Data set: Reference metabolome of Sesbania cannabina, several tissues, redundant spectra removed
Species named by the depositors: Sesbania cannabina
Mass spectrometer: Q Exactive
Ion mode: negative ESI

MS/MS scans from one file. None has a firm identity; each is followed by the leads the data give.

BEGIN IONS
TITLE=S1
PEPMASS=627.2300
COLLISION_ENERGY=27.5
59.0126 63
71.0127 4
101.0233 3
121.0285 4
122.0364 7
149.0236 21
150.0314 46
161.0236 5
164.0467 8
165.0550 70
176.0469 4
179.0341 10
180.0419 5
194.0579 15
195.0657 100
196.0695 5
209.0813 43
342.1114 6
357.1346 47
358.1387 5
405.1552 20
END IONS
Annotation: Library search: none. No confident formula. By mass alone: 150.0314 C6H4N3O2-, 122.0364 C5H4N3O-.

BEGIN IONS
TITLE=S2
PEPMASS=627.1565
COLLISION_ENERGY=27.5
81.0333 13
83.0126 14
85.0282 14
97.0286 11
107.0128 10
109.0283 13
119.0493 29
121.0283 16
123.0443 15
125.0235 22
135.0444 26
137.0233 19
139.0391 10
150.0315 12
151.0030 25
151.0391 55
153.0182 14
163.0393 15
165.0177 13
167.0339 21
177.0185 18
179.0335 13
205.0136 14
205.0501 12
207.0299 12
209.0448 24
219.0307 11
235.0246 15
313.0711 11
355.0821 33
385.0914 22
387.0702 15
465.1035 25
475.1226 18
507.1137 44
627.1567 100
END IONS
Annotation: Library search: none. No confident formula. Losses from the precursor: C6H10O5 to 465.1035.

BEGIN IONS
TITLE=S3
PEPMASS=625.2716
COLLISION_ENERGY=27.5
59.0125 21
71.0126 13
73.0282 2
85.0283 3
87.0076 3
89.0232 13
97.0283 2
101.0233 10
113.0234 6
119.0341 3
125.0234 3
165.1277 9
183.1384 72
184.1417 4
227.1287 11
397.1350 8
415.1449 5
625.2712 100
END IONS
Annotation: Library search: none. Ranked ion formulas (unconfirmed): C28H41N4O12- (score 0.12, explains 94%).

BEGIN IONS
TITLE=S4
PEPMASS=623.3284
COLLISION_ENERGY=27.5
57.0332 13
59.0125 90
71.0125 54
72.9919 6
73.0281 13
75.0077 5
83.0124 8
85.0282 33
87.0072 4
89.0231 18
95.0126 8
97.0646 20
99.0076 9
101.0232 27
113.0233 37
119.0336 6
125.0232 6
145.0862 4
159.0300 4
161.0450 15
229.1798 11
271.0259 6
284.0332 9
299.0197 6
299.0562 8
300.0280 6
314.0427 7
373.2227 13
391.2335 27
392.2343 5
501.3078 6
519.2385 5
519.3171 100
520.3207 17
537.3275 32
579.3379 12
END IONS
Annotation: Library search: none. No confident formula. Losses from the precursor: CO2 to 579.3379, C3H2O3 to 537.3275.

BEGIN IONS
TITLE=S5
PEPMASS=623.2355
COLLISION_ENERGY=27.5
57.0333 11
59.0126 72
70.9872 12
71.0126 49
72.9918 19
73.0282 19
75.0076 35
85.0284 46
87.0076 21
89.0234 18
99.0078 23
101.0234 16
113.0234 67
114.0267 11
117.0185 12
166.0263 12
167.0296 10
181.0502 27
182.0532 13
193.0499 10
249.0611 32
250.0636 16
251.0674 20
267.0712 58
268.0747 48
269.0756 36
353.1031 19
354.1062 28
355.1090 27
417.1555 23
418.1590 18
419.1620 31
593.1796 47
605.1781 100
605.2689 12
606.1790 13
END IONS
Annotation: Peaks explained: 419.1620 C24H23N2O5-, 417.1555 C22H25O8-, 355.1090 C22H15N2O3-, 251.0674 C11H11N2O5-, 249.0611 C9H13O8-, 181.0502 C9H9O4-. Best ion formula, uncertain: C31H35N4O10-.

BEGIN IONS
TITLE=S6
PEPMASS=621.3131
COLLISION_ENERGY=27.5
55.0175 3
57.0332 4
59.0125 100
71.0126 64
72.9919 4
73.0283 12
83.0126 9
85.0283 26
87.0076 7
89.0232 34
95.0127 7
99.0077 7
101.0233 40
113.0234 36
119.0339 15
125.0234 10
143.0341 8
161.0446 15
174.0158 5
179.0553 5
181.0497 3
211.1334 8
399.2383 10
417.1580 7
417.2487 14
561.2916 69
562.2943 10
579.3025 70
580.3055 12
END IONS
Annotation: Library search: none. No confident formula. Losses from the precursor: C2H2O to 579.3025, C2H4O2 to 561.2916.

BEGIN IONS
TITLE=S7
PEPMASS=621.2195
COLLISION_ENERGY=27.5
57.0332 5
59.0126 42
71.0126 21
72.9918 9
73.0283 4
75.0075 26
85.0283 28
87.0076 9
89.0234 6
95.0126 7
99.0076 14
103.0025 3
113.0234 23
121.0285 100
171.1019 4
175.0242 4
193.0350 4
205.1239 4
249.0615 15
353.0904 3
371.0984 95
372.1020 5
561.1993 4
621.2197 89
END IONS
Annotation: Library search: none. Ranked ion formulas (unconfirmed): C31H33N4O10- (score 0.26, explains 91%).

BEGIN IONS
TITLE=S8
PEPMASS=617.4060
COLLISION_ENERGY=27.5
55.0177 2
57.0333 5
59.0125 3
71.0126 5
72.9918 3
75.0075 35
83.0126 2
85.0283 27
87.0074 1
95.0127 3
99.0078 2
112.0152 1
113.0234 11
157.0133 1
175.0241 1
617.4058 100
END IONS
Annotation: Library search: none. Ranked ion formulas (unconfirmed): C37H53N4O4- (score 0.11, explains 93%).
